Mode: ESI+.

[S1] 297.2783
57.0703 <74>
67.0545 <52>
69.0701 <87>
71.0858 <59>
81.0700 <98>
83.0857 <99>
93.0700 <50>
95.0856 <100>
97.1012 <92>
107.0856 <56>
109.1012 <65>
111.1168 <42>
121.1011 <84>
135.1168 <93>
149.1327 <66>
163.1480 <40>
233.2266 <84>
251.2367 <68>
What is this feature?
A weak lead: FA 18:1 methyl ester, C19H36O2, [M+H]+. Retention time: 5.2 min.
Peaks: 57.0703 C4H9+; 67.0545 C5H7+; 69.0701 C5H9+; 71.0858 C5H11+; 81.0700 C6H9+; 83.0857 C6H11+; 93.0700 C7H9+; 95.0856 C7H11+; 97.1012 C7H13+; 107.0856 C8H11+; 109.1012 C8H13+; 111.1168 C8H15+; 135.1168 C10H15+; 149.1327 C11H17+; 163.1480 C12H19+; 233.2266 C17H29+ loss of C2H8O2; 251.2367 C17H31O+ loss of C2H6O

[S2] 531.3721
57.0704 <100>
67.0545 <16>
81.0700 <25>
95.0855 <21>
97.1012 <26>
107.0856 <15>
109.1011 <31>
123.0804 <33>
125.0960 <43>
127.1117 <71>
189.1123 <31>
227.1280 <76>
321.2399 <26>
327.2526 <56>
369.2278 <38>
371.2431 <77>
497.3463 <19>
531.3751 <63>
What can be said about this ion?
Small ions: 109.1011 C8H13+, 107.0856 C8H11+, 97.1012 C7H13+, 95.0855 C7H11+, 81.0700 C6H9+, 67.0545 C5H7+, 57.0704 C4H9+. Formula: undetermined. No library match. Retention time: 5.1 min.

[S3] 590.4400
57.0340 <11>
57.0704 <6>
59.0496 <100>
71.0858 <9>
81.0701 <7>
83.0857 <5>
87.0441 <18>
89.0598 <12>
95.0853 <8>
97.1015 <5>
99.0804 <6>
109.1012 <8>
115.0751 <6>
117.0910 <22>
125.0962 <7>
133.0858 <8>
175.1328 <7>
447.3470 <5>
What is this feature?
Best ion formula, uncertain: C33H61NNaO6+. This ion alone may not settle the call. Retention time: 5.1 min.
Peaks: 57.0340 C3H5O+; 57.0704 C4H9+; 59.0496 C3H7O+; 71.0858 C5H11+; 81.0701 C6H9+; 83.0857 C6H11+; 87.0441 C4H7O2+; 95.0853 C7H11+; 97.1015 C7H13+; 99.0804 C6H11O+; 109.1012 C8H13+; 115.0751 C6H11O2+; 117.0910 C6H13O2+; 175.1328 C9H19O3+

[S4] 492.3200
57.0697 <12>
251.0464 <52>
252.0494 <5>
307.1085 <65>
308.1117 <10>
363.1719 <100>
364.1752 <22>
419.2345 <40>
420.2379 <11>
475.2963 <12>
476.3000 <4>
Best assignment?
[M+NH4]+ of C28H43O4P; best candidate, uncertain: bis(2,4-ditert-butylphenyl) hydrogen phosphate, CC(C)(C)c1ccc(OP(=O)(O)Oc2ccc(C(C)(C)C)cc2C(C)(C)C)c(C(C)(C)C)c1. Likely class: Organic phosphoric acids and derivatives. Retention time: 5.2 min.
Candidates for C28H43O4P [M+NH4]+, with the chance of each: bis(2,4-ditert-butylphenyl) hydrogen phosphate, CC(C)(C)c1ccc(OP(=O)(O)Oc2ccc(C(C)(C)C)cc2C(C)(C)C)c(C(C)(C)C)c1 (0.63); bis(2,6-ditert-butylphenyl) hydrogen phosphate, CC(C)(C)c1cccc(C(C)(C)C)c1OP(=O)(O)Oc1c(C(C)(C)C)cccc1C(C)(C)C (0.04); bis(3,5-ditert-butylphenyl) hydrogen phosphate, CC(C)(C)c1cc(OP(=O)(O)Oc2cc(C(C)(C)C)cc(C(C)(C)C)c2)cc(C(C)(C)C)c1 (0.03); other (0.30)
Peaks: 57.0697 C4H9+; 251.0464 C12H12O4P+; 307.1085 C16H20O4P+; 363.1719 C20H28O4P+; 419.2345 C24H36O4P+ loss of C4H11N; 475.2963 C28H44O4P+ loss of NH3

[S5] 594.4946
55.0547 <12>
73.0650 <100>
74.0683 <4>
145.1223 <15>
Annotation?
Best ion formula, uncertain: C32H68NO8+. Retention time: 5.2 min.
Candidates for C32H64O8 [M+NH4]+, with the chance of each: 1,6,11,16,21,26,31,36-octaoxacyclotetracontane, C1CCOCCCCOCCCCOCCCCOCCCCOCCCCOCCCCOCCCCOC1 (0.32); other (0.68)
Peaks: 55.0547 C4H7+; 73.0650 C4H9O+; 145.1223 C8H17O2+

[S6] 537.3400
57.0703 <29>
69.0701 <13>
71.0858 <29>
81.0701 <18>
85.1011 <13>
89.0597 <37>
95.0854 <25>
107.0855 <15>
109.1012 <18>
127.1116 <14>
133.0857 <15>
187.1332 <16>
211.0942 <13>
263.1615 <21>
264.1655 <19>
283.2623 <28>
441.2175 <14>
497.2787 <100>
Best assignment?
Best ion formula, uncertain: C28H50NaO8+. This ion alone may not settle the call. Retention time: 5.2 min.
Peaks: 57.0703 C4H9+; 69.0701 C5H9+; 71.0858 C5H11+; 81.0701 C6H9+; 85.1011 C6H13+; 95.0854 C7H11+; 107.0855 C8H11+; 109.1012 C8H13+; 127.1116 C8H15O+; 187.1332 C10H19O3+; 211.0942 C9H16NaO4+; 263.1615 C14H24NaO3+; 283.2623 C18H35O2+

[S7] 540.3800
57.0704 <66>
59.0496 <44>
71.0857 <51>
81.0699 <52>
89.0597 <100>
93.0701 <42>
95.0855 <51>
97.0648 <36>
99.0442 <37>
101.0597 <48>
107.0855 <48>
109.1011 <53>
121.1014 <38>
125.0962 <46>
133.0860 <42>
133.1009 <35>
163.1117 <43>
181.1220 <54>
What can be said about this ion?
Small ions: 109.1011 C8H13+, 107.0855 C8H11+, 95.0855 C7H11+, 93.0701 C7H9+, 89.0597 C4H9O2+, 81.0699 C6H9+, 71.0857 C5H11+, 59.0496 C3H7O+, 57.0704 C4H9+. Formula: undetermined. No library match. Retention time: 5.2 min.

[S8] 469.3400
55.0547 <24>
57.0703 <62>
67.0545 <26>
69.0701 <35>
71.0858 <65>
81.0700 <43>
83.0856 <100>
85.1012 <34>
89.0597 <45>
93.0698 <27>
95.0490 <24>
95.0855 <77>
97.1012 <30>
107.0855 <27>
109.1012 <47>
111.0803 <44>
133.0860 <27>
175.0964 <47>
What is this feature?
A weak lead: FA 18:1 amide of tryptophan, C29H44N2O3, [M+H]+. This scan alone may not settle the call. Retention time: 5.1 min.
Peaks: 55.0547 C4H7+; 57.0703 C4H9+; 67.0545 C5H7+; 69.0701 C5H9+; 71.0858 C5H11+; 81.0700 C6H9+; 83.0856 C6H11+; 85.1012 C6H13+; 93.0698 C7H9+; 95.0490 C6H7O+; 95.0855 C7H11+; 97.1012 C7H13+; 107.0855 C8H11+; 109.1012 C8H13+; 111.0803 C7H11O+

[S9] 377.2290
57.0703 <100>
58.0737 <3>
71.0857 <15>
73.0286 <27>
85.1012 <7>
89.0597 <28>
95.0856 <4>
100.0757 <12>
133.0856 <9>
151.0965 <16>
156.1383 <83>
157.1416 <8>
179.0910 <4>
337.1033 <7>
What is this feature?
Small ions: 89.0597 C4H9O2+, 85.1012 C6H13+, 73.0286 C3H5O2+, 71.0857 C5H11+, 57.0703 C4H9+. Formula candidates: C17H33N2O7+ (86% of fragment height). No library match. Retention time: 5.1 min.

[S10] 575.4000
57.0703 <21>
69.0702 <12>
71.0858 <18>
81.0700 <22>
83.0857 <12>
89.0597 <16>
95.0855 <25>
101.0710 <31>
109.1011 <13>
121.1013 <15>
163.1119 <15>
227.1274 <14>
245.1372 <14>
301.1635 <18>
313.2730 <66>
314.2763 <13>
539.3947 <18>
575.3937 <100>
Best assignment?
Small ions: 109.1011 C8H13+, 101.0710 C4H9N2O+, 95.0855 C7H11+, 89.0597 C4H9O2+, 83.0857 C6H11+, 81.0700 C6H9+, 71.0858 C5H11+, 69.0702 C5H9+, 57.0703 C4H9+. Formula candidates: C28H55N4O8+ (91% of fragment height). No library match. Retention time: 5.2 min.

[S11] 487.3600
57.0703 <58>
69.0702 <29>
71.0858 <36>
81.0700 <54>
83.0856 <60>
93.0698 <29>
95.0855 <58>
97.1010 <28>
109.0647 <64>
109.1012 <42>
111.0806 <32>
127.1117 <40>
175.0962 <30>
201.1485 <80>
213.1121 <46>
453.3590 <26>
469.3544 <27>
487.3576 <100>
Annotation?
Small ions: 109.1012 C8H13+, 97.1010 C7H13+, 95.0855 C7H11+, 93.0698 C7H9+, 83.0856 C6H11+, 81.0700 C6H9+, 71.0858 C5H11+, 69.0702 C5H9+, 57.0703 C4H9+. Formula candidates: C27H51O7+ (100% of fragment height). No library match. Retention time: 5.2 min.

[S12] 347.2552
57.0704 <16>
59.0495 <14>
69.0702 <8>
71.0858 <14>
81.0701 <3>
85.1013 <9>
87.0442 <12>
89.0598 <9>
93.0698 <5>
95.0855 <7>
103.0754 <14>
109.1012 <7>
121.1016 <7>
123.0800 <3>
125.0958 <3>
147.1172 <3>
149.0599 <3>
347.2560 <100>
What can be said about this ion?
Best ion formula, uncertain: C20H36NaO3+. This ion alone may not settle the call. Retention time: 5.1 min.
Peaks: 57.0704 C4H9+; 59.0495 C3H7O+; 69.0702 C5H9+; 71.0858 C5H11+; 81.0701 C6H9+; 85.1013 C6H13+; 87.0442 C4H7O2+; 93.0698 C7H9+; 95.0855 C7H11+; 103.0754 C5H11O2+; 109.1012 C8H13+; 147.1172 C11H15+; 347.2560 C20H36NaO3+ precursor

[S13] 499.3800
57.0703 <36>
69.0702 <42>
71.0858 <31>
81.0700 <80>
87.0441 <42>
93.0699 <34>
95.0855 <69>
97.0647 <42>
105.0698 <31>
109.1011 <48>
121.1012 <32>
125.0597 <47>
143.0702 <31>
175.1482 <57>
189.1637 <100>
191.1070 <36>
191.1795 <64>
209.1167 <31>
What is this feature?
Best ion formula, uncertain: C32H51O4+. Retention time: 5.2 min.
Peaks: 57.0703 C4H9+; 69.0702 C5H9+; 71.0858 C5H11+; 81.0700 C6H9+; 87.0441 C4H7O2+; 93.0699 C7H9+; 95.0855 C7H11+; 97.0647 C6H9O+; 105.0698 C8H9+; 109.1011 C8H13+; 125.0597 C7H9O2+; 143.0702 C7H11O3+; 175.1482 C13H19+; 189.1637 C14H21+; 191.1070 C12H15O2+; 191.1795 C14H23+; 209.1167 C12H17O3+

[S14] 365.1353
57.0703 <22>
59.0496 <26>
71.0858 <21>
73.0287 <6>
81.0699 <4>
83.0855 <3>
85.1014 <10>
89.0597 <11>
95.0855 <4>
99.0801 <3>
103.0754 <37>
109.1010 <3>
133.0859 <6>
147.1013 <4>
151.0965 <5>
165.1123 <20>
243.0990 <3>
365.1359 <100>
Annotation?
Best ion formula, uncertain: C20H22NaO5+. The call may need more than this one scan. Retention time: 5.2 min.
Peaks: 57.0703 C4H9+; 59.0496 C3H7O+; 71.0858 C5H11+; 73.0287 C3H5O2+; 81.0699 C6H9+; 83.0855 C6H11+; 85.1014 C6H13+; 95.0855 C7H11+; 99.0801 C6H11O+; 103.0754 C5H11O2+; 109.1010 C8H13+; 147.1013 C7H15O3+; 151.0965 C6H15O4+; 243.0990 C13H16NaO3+; 365.1359 C20H22NaO5+ precursor

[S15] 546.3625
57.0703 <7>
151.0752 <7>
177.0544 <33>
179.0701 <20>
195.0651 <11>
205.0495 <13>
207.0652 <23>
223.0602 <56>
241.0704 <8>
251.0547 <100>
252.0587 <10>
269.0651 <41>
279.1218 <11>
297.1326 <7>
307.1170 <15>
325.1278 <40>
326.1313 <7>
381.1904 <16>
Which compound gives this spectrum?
C28H52NO9+; most likely C28H48O9 as [M+NH4]+. No structure assigned. Retention time: 5.1 min.
Peaks: 57.0703 C4H9+; 151.0752 C9H11O2+; 177.0544 C10H9O3+; 179.0701 C10H11O3+; 195.0651 C10H11O4+; 205.0495 C11H9O4+; 207.0652 C11H11O4+; 223.0602 C11H11O5+; 241.0704 C11H13O6+; 251.0547 C12H11O6+; 269.0651 C12H13O7+; 279.1218 C15H19O5+; 297.1326 C15H21O6+

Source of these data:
Organism: Homo sapiens
Mass spectrometer: Q Exactive
Study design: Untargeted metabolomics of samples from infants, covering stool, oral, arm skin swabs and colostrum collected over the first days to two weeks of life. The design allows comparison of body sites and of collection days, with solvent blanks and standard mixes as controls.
This injection: material: oral cavity swab; extract: ethanol-water (9:1); time: day 8; method: C18 reverse phase, positive ESI, Q Exactive
Accession: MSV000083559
